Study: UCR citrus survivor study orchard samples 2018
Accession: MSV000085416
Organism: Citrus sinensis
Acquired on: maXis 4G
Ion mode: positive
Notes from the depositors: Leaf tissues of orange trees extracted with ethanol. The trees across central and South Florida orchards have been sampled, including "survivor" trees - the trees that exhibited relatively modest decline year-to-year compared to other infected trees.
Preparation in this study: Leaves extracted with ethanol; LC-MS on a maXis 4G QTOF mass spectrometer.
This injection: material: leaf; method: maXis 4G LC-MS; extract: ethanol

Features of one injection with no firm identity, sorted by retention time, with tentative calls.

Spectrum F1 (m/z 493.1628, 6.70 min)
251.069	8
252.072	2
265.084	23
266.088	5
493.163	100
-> C29H26NaO6+; most likely C29H26O6 as [M+Na]+. No structure assigned.
Fragment ions: 251.069: C14H12NaO3+; 265.084: C17H13O3+; 493.163: precursor

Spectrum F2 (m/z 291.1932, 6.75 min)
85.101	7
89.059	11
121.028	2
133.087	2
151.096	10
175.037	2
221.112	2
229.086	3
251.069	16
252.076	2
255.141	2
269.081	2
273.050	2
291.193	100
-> Small ions: 151.096 C6H15O4+, 89.059 C4H9O2+, 85.101 C6H13+.

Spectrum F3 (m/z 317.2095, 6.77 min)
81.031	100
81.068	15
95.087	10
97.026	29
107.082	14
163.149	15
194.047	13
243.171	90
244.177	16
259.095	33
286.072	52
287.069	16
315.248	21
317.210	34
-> Best ion formula, uncertain: C20H29O3+. Much of the strong signal is not assigned to this ion.
